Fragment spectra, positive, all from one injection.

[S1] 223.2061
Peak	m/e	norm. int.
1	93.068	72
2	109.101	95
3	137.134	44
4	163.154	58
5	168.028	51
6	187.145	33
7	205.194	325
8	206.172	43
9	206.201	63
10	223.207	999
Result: Ion formula C15H27O+; adduct and structure open. This scan alone may not settle the call. Observed at 6.5 min.

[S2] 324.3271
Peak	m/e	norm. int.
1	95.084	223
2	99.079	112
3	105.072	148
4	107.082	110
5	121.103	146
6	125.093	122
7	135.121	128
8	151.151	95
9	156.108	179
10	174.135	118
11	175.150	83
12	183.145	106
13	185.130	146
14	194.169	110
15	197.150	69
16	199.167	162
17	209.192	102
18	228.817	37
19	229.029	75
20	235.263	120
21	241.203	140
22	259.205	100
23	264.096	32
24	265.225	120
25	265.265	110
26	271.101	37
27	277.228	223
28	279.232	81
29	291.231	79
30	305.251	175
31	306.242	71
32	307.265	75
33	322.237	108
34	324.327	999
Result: Tentative composition C21H42NO+. This scan alone may not settle the call. Observed at 6.5 min.

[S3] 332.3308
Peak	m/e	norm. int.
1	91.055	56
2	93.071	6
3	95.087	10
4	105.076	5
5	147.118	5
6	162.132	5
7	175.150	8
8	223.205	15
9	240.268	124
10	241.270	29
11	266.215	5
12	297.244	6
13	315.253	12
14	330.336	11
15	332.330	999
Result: [M]+ of C23H42N; a weak lead is Benzyl-dimethyl-tetradecylammonium, CCCCCCCCCCCCCC[N+](C)(C)Cc1ccccc1 or something close to it. Likely class: Benzene and substituted derivatives. This scan alone may not settle the call. Observed at 6.5 min.
Possible structures (probability): Benzyl-dimethyl-tetradecylammonium, CCCCCCCCCCCCCC[N+](C)(C)Cc1ccccc1 as [M]+ 57%; N-benzylhexadecan-1-amine, CCCCCCCCCCCCCCCCNCc1ccccc1 as [M+H]+ 5%; Piptamine(antibiotic), CCCCCCCCCCCCCCCN(C)Cc1ccccc1 as [M+H]+ 5%; not listed 33%

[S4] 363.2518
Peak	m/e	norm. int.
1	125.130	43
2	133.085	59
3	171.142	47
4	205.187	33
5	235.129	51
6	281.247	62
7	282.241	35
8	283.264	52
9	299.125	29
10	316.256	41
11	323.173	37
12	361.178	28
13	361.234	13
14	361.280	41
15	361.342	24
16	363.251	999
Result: Tentative composition C20H36NaO4+. This scan alone may not settle the call. Observed at 6.5 min.

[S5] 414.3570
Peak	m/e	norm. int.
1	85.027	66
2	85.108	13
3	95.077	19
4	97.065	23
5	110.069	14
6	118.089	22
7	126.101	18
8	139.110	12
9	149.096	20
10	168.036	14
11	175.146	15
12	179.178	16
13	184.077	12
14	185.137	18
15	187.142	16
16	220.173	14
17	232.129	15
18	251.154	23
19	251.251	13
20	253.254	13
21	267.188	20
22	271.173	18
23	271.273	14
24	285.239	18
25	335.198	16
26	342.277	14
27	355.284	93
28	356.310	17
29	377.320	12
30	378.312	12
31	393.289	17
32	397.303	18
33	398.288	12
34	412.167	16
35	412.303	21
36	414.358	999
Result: Mass differences fit C3H9N to 355.284. Fragment formulas: 355.284 C21H39O4+, 97.065 C6H9O+, 85.027 C4H5O2+. Tentative composition C24H48NO4+. Observed at 6.5 min.

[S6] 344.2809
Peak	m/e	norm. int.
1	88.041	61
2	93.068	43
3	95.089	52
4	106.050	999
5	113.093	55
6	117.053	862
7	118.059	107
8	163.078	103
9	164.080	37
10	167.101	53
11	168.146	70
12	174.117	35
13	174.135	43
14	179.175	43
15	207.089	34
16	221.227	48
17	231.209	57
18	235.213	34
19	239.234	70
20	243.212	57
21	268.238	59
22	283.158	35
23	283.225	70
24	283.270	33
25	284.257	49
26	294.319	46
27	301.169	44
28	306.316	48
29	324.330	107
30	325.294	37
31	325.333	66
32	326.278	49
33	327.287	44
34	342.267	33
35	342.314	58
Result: Fragment formulas: 283.225 C17H31O3+, 117.053 C5H9O3+, 106.050 C3H8NO3+. Tentative composition C19H38NO4+. Observed at 6.5 min.

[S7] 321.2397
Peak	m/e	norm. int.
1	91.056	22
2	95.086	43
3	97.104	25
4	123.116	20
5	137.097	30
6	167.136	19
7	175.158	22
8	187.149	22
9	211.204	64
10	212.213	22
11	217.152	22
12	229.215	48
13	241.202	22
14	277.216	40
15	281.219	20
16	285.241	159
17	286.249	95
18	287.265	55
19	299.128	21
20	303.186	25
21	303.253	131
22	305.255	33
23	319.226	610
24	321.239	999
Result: Tentative composition C20H33O3+. This scan alone may not settle the call. Observed at 6.5 min.

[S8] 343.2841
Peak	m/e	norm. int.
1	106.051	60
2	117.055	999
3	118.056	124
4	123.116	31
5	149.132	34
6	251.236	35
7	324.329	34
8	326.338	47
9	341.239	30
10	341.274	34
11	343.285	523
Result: Tentative composition C20H39O4+. This scan alone may not settle the call. Observed at 6.5 min.

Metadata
Organism or sample type: Homo sapiens
Instrument: maXis
Preparation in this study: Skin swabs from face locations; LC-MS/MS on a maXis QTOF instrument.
Treatment: Colgate facial cleanser
Time: day 14, 4 hours after use
Material: facial skin swab
Data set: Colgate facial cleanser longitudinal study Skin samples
Keywords: Facial cleanser, skin, temporal
